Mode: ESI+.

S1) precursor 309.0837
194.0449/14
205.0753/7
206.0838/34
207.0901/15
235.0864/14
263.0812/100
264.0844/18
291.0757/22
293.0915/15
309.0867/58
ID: [M+H]+ of C17H12N2O4, probably Flazin, O=C(O)c1cc2c([nH]c3ccccc32)c(-c2ccc(CO)o2)n1. Eluted at 388 s.
Chance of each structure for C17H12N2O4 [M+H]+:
- Flazin, O=C(O)c1cc2c([nH]c3ccccc32)c(-c2ccc(CO)o2)n1: 0.79
- other: 0.21
Annotated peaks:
- 194.0449 C9H8NO4+ (C8H5N lost)
- 205.0753 C14H9N2+ (C3H4O4 lost)
- 206.0838 C14H10N2+•
- 235.0864 C15H11N2O+ (C2H2O3 lost)
- 263.0812 C16H11N2O2+ (CH2O2 lost)
- 291.0757 C17H11N2O3+ (H2O lost)
- 309.0867 C17H13N2O4+ precursor

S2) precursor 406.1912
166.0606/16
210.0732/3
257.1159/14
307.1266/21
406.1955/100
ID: Likely formula C18H29N3O6 ([M+Na]+, ion C18H29N3NaO6+). This scan alone may not settle the call. Eluted at 389 s.
Annotated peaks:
- 166.0606 C7H8N3O2+
- 210.0732 C8H13NNaO4+ (C10H16N2O2 lost)
- 307.1266 C13H20N2NaO5+ (C5H9NO lost)
- 406.1955 C18H29N3NaO6+ precursor

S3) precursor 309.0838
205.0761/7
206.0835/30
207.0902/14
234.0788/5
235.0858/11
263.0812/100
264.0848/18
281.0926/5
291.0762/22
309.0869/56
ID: [M+H]+ of C17H12N2O4, probably Flazin, O=C(O)c1cc2c([nH]c3ccccc32)c(-c2ccc(CO)o2)n1. Class: Harmala alkaloids. Eluted at 389 s.
Chance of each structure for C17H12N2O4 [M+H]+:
- Flazin, O=C(O)c1cc2c([nH]c3ccccc32)c(-c2ccc(CO)o2)n1: 0.80
- other: 0.20
Annotated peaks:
- 205.0761 C14H9N2+ (C3H4O4 lost)
- 206.0835 C14H10N2+•
- 235.0858 C15H11N2O+ (C2H2O3 lost)
- 263.0812 C16H11N2O2+ (CH2O2 lost)
- 281.0926 C16H13N2O3+ (CO lost)
- 291.0762 C17H11N2O3+ (H2O lost)
- 309.0869 C17H13N2O4+ precursor

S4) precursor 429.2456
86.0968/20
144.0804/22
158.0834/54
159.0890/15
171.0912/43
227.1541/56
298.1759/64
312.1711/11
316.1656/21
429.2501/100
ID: Likely formula C23H32N4O4 ([M+H]+, ion C23H33N4O4+). Eluted at 389 s.
Annotated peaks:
- 86.0968 C5H12N+
- 144.0804 C10H10N+
- 158.0834 C10H10N2+•
- 171.0912 C11H11N2+
- 227.1541 C15H19N2+
- 298.1759 C14H24N3O4+ (C9H9N lost)
- 312.1711 C18H22N3O2+ (C5H11NO2 lost)
- 316.1656 C17H22N3O3+ (C6H11NO lost)
- 429.2501 C23H33N4O4+ precursor

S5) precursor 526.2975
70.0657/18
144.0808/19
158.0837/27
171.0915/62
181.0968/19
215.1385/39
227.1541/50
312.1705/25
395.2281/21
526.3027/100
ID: Ion formula probably C28H40N5O5+. Eluted at 390 s.
Chance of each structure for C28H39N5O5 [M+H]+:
- CC(C)CC1NC(C(=O)NCC(=O)N2CCCC2C(=O)NC(C(=O)O)C(C)C)Cc2c[nH]c3cccc1c23 (in silico): 0.11
- other: 0.89
Annotated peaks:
- 70.0657 C4H8N+
- 144.0808 C10H10N+
- 158.0837 C10H10N2+•
- 171.0915 C11H11N2+
- 181.0968 C9H13N2O2+
- 215.1385 C10H19N2O3+
- 227.1541 C15H19N2+
- 312.1705 C18H22N3O2+
- 395.2281 C19H31N4O5+ (C9H9N lost)
- 526.3027 C28H40N5O5+ precursor

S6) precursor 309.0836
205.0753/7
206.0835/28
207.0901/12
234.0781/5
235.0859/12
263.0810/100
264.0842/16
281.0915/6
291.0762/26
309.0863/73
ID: [M+H]+ of C17H12N2O4, probably Flazin, O=C(O)c1cc2c([nH]c3ccccc32)c(-c2ccc(CO)o2)n1. Class: Harmala alkaloids. Eluted at 391 s.
Chance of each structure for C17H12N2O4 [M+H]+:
- Flazin, O=C(O)c1cc2c([nH]c3ccccc32)c(-c2ccc(CO)o2)n1: 0.80
- other: 0.20
Annotated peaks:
- 205.0753 C14H9N2+ (C3H4O4 lost)
- 206.0835 C14H10N2+•
- 235.0859 C15H11N2O+ (C2H2O3 lost)
- 263.0810 C16H11N2O2+ (CH2O2 lost)
- 281.0915 C16H13N2O3+ (CO lost)
- 291.0762 C17H11N2O3+ (H2O lost)
- 309.0863 C17H13N2O4+ precursor

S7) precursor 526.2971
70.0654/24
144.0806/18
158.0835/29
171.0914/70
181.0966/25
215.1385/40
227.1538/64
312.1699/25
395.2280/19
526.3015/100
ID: Ion formula probably C28H40N5O5+. Eluted at 393 s.
Chance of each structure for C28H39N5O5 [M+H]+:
- CC(C)CC1NC(C(=O)NCC(=O)N2CCCC2C(=O)NC(C(=O)O)C(C)C)Cc2c[nH]c3cccc1c23 (in silico): 0.11
- other: 0.89
Annotated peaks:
- 70.0654 C4H8N+
- 144.0806 C10H10N+
- 158.0835 C10H10N2+•
- 171.0914 C11H11N2+
- 181.0966 C9H13N2O2+
- 215.1385 C10H19N2O3+
- 227.1538 C15H19N2+
- 312.1699 C18H22N3O2+
- 395.2280 C19H31N4O5+ (C9H9N lost)
- 526.3015 C28H40N5O5+ precursor

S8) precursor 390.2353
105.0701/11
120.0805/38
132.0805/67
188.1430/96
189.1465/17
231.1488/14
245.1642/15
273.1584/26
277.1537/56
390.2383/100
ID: Ion formula probably C21H32N3O4+. Eluted at 393 s.
Annotated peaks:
- 105.0701 C8H9+
- 120.0805 C8H10N+
- 132.0805 C9H10N+
- 188.1430 C13H18N+
- 231.1488 C14H19N2O+ (C7H13NO3 lost)
- 245.1642 C15H21N2O+ (C6H11NO3 lost)
- 273.1584 C16H21N2O2+ (C5H11NO2 lost)
- 277.1537 C15H21N2O3+ (C6H11NO lost)
- 390.2383 C21H32N3O4+ precursor

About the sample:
Organism or sample type: Burkholderia
Acquired on: impact
Preparation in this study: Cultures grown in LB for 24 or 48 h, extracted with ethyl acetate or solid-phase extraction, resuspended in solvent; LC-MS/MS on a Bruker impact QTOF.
Extract: ethyl acetate
Time: 48 h
Medium: LB
Study: Burkholderia trimethoprim LB
Keywords: Burkholderia, Trimethoprim
MassIVE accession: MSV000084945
